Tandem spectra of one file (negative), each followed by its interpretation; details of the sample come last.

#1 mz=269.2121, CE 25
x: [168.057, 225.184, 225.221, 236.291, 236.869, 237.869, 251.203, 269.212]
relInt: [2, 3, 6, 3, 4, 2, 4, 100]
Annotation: Composition C16H29O3-; not identified further. It comes off at 16.5 min.

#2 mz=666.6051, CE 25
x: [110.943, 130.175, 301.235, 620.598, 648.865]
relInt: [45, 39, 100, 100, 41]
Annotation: Losses from the precursor: CH2O2 to 620.598. Tentative composition C41H80NO5-. Much of the strong signal is not assigned to this ion. It comes off at 16.5 min.

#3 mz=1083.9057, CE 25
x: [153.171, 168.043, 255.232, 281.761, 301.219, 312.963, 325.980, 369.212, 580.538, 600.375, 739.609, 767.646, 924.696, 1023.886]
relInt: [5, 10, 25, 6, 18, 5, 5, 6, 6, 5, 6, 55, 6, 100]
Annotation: Tentative composition C63H124N2O9P-. A better scan would help confirm this. It comes off at 16.5 min.

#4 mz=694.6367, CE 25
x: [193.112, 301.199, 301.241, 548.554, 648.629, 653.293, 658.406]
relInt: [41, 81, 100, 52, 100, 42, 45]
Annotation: Losses from the precursor: CH2O2 to 648.629. Tentative composition C43H84NO5-. Class: Sphingolipids. It comes off at 16.6 min.

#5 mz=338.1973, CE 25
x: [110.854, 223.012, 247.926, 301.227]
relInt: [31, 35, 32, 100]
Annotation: Tentative composition C18H28NO5-. Much of the strong signal is not assigned to this ion. It comes off at 16.6 min.

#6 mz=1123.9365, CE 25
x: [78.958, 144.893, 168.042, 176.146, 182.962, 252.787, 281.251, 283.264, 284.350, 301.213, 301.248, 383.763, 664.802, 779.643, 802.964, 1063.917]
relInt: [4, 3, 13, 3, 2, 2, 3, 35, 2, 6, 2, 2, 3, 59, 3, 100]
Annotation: Fragments: 1063.917 C64H124N2O7P-, 779.643 C46H88N2O5P-. Tentative composition C66H128N2O9P-. It comes off at 16.6 min.
Candidates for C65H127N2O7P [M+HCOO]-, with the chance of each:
  CCCCCCCCC=CCCCCCCCCCCCCCC(=O)NC(COP(=O)([O-])OCC[N+](C)(C)C)C(C=CCCCCCCCCCCCCC)OC(=O)CCCCCCCCCCCCCCCCC: 11%
  CCCCCCCCC=CCCCCCCCCCCCCCCCC(=O)NC(COP(=O)([O-])OCC[N+](C)(C)C)C(C=CCCCCCCCCCCC)OC(=O)CCCCCCCCCCCCCCCCC: 8%
  other: 81%

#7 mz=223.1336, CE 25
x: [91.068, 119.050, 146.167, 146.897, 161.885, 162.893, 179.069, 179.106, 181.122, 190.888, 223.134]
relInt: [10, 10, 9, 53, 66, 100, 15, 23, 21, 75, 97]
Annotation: No confident match or formula. The spectrum may be mixed. It comes off at 16.7 min.

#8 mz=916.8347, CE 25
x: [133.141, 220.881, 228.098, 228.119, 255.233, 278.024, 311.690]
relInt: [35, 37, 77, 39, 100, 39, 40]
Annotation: Tentative composition C58H110NO6-. It comes off at 16.7 min.

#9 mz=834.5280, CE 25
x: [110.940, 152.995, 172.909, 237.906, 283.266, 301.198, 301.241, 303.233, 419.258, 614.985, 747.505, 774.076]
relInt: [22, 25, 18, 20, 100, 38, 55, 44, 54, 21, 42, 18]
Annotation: Composition C46H77NO10P-; not identified further. A better scan would help confirm this. It comes off at 16.7 min.

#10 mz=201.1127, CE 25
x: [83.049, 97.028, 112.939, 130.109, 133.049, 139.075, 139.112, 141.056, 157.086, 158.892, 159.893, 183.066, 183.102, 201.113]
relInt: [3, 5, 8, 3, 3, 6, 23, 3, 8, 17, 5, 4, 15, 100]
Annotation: Losses from the precursor: H2O to 183.102. Tentative composition C10H17O4-. A better scan would help confirm this. The spectrum may be mixed. It comes off at 16.7 min.

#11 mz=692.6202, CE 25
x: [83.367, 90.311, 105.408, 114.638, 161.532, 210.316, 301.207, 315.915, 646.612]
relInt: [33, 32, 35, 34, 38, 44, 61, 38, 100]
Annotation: Composition C43H82NO5-; not identified further. Much of the strong signal is not assigned to this ion. It comes off at 16.7 min.

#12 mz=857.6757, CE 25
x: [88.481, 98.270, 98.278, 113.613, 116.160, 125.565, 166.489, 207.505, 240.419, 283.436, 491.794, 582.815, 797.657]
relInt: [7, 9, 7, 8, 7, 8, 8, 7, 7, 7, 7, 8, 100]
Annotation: Composition C48H94N2O8P-; not identified further. It comes off at 16.8 min.

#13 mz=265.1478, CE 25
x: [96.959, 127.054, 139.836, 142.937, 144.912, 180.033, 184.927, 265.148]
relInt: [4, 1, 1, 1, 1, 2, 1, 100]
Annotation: Tentative composition C12H25O4S-. A better scan would help confirm this. It comes off at 16.8 min.

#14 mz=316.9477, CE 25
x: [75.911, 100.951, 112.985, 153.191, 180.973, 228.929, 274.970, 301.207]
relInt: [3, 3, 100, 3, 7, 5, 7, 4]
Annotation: Reads as inorganic or metal-containing ion. A better scan would help confirm this. It comes off at 16.8 min.

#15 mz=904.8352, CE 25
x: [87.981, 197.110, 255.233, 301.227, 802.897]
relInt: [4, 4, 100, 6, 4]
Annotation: Tentative composition C57H110NO6-. It comes off at 16.8 min.

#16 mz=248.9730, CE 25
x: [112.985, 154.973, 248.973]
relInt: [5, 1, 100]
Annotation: Reads as inorganic or metal-containing ion. A better scan would help confirm this. It comes off at 16.8 min.

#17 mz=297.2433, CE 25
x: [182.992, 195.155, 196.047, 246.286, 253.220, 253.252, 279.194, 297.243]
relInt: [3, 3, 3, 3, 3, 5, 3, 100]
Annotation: Losses from the precursor: CO2 to 253.252. Composition C18H33O3-; not identified further. A better scan would help confirm this. It comes off at 16.8 min.

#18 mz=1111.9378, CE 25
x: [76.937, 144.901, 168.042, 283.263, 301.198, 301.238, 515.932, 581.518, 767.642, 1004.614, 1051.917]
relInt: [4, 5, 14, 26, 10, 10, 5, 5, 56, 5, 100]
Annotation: Main product ions: 1051.917 C63H124N2O7P-, 767.642 C45H88N2O5P-, 283.263 C18H35O2-. Tentative composition C65H128N2O9P-. It comes off at 16.8 min.
Candidates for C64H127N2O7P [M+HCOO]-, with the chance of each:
  CCCCCCCCCCCCC=CC(OC(=O)CCCCCCCCCCCCCCCCC)C(COP(=O)([O-])OCC[N+](C)(C)C)NC(=O)CCCCCCCCCCCCCCCCCCCCCCC: 25%
  other: 75%

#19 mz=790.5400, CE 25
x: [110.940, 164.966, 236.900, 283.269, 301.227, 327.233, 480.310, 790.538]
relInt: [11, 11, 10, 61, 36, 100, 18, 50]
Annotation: Ion C45H77NO8P-, likely [M-H]- of C45H78NO8P; structure open. It comes off at 16.8 min.

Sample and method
Organism: Mus musculus
Acquired on: Thermo Q Exactive Plus Orbitrap
Sample: material: liver; genotype: wild type; method: negative mode, reversed phase C18; treatment: 24 h fasting, no NAC; chromatography: Reversed phase; ACQUITY UPLC CSH C18 (100 x 2.1mm,1.7um)
Project: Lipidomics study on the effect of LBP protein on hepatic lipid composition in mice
